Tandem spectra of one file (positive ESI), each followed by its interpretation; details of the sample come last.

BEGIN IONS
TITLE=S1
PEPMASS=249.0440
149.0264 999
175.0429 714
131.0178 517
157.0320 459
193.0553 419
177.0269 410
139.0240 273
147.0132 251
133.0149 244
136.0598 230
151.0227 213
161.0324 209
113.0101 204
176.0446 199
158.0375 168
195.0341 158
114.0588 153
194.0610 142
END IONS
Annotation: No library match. Formula: undetermined. Losses from the precursor: C2H2O3 to 175.0429. It comes off at 21 s.

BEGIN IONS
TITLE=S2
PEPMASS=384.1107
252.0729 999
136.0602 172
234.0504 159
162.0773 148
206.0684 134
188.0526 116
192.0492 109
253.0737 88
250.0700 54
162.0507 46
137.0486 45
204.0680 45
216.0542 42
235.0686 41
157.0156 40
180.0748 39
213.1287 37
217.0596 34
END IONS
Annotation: Tentatively S-N6-succinyladenosine, O=C(O)CC(Nc1ncnc2c1ncn2C1OC(CO)C(O)C1O)C(=O)O (C14H17N5O8, [M+H]+). Confidence 0.64. It comes off at 44 s.
Structure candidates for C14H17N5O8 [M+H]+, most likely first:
- S-N6-succinyladenosine, O=C(O)CC(Nc1ncnc2c1ncn2C1OC(CO)C(O)C1O)C(=O)O: 0.64
- something else: 0.36
Annotated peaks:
- 162.0507 C4H8N3O4+
- 192.0492 C6H10NO6+
- 234.0504 C10H8N3O4+
- 252.0729 C9H10N5O4+

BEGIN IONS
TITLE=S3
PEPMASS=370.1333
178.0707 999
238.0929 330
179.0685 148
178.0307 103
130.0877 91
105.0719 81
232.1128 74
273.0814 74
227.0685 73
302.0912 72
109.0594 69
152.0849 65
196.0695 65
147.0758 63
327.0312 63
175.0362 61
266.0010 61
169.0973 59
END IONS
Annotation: C14H20N5O7+; most likely C14H19N5O7 as [M+H]+. No structure assigned. Likely class: Purine nucleosides. A better scan would help confirm this. Confidence 0.93. It comes off at 70 s.
Structure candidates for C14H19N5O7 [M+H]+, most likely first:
- N2-(1-Methoxycarbonylethyl)guanosine, COC(=O)C(C)Nc1nc2c(ncn2C2OC(CO)C(O)C2O)c(=O)[nH]1: 0.13
- something else: 0.87
Annotated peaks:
- 109.0594 C2H9N2O3+
- 130.0877 C6H12NO2+
- 147.0758 C5H11N2O3+
- 169.0973 C8H13N2O2+
- 175.0362 C5H7N2O5+
- 238.0929 C9H12N5O3+
- 273.0814 C9H13N4O6+

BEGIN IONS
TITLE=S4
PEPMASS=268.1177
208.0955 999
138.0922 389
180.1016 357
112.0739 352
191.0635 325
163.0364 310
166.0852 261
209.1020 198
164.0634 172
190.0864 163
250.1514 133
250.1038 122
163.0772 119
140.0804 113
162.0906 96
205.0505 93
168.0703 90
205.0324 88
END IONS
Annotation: C13H18NO5+; most likely C13H17NO5 as [M+H]+. No structure assigned. Confidence 0.76. It comes off at 134 s.
Annotated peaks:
- 112.0739 C6H10NO+
- 138.0922 C8H12NO+
- 162.0906 C10H12NO+
- 166.0852 C9H12NO2+
- 180.1016 C10H14NO2+
- 190.0864 C11H12NO2+
- 205.0505 C11H9O4+
- 208.0955 C11H14NO3+

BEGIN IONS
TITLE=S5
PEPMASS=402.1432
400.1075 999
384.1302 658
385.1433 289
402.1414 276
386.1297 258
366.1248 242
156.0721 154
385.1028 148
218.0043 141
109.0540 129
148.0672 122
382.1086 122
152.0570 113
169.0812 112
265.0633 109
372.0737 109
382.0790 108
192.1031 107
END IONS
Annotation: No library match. Formula: undetermined. Losses from the precursor: 2 H2O to 366.1248. It comes off at 179 s.

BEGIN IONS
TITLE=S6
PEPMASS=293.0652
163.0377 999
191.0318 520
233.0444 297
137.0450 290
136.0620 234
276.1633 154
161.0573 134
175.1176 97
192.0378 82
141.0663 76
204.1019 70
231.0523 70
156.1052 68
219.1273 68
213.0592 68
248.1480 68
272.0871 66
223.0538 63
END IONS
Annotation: Ion formula probably C14H13O7+. Confidence 0.74. It comes off at 187 s.
Annotated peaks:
- 163.0377 C9H7O3+
- 191.0318 C10H7O4+
- 233.0444 C12H9O5+

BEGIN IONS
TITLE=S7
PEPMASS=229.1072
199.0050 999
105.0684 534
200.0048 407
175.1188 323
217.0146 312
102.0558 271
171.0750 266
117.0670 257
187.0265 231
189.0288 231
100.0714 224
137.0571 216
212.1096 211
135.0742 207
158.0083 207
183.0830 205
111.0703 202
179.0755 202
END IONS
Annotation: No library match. Formula: undetermined. It comes off at 190 s.

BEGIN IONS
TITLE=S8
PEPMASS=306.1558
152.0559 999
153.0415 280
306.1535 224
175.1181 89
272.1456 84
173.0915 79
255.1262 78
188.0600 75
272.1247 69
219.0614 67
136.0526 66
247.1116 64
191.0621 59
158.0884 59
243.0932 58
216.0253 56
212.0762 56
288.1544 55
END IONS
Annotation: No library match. Formula: undetermined. It comes off at 190 s.

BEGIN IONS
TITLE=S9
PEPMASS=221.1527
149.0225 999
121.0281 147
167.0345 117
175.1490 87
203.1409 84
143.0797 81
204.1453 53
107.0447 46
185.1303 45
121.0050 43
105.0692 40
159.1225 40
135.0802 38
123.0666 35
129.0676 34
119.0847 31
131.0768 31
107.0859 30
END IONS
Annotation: Ion formula probably C14H21O2+. Much of the strong signal is not assigned to this ion. It comes off at 292 s.

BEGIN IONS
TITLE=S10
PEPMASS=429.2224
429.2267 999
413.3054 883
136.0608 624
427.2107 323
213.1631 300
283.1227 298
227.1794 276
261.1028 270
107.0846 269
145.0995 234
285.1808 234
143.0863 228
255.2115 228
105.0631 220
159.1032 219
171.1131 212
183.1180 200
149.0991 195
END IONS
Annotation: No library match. Formula: undetermined. It comes off at 301 s.

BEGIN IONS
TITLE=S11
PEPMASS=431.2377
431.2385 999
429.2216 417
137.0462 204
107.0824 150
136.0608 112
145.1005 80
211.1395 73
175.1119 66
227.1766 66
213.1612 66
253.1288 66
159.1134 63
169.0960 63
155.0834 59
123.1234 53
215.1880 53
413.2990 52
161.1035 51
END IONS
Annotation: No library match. Formula: undetermined. It comes off at 308 s.

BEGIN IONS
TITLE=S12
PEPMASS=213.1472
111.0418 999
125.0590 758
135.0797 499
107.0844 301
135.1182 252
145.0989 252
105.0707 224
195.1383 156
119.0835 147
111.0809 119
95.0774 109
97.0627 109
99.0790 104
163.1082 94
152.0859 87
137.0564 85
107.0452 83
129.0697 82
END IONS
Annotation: C12H21O3+; most likely C12H20O3 as [M+H]+. No structure assigned. Confidence 0.89. It comes off at 326 s.
Annotated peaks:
- 99.0790 C6H11O+
- 105.0707 C8H9+
- 107.0844 C8H11+
- 111.0809 C7H11O+
- 125.0590 C7H9O2+
- 129.0697 C10H9+
- 135.0797 C9H11O+
- 135.1182 C10H15+
- 195.1383 C12H19O2+

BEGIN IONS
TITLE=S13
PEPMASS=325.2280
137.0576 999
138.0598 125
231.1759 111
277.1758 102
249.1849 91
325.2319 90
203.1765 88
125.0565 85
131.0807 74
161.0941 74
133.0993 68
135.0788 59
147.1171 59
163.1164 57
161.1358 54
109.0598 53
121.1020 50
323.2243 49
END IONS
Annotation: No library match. Formula: undetermined. Small ions: 147.1171 C11H15+, 121.1020 C9H13+. It comes off at 343 s.

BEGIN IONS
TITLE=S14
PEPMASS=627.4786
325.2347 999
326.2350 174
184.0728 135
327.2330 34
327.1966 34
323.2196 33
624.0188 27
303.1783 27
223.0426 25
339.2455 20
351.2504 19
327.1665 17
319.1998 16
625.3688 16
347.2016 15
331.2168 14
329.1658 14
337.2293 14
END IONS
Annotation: A weak lead: MG 14:0, C17H34O4, [2M+Na]+. Another ion of the same compound would help confirm this. Confidence 0.54. It comes off at 391 s.

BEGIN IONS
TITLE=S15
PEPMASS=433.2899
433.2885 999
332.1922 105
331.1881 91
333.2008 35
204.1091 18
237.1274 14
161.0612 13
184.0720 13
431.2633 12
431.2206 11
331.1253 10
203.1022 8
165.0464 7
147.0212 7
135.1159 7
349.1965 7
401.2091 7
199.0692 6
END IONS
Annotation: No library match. Ranked ion formulas (unconfirmed): C21H41N2O7+ 0.41. It comes off at 400 s.

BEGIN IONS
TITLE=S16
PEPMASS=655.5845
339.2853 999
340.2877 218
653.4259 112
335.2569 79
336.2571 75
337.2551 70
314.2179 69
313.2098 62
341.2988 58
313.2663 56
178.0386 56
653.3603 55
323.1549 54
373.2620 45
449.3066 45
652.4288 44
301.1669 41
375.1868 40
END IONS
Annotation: Ion formula probably C38H80NaO6+. A better scan would help confirm this. Confidence 0.89. It comes off at 446 s.

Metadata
Source given for the study: animalia
MS platform: maXis
Preparation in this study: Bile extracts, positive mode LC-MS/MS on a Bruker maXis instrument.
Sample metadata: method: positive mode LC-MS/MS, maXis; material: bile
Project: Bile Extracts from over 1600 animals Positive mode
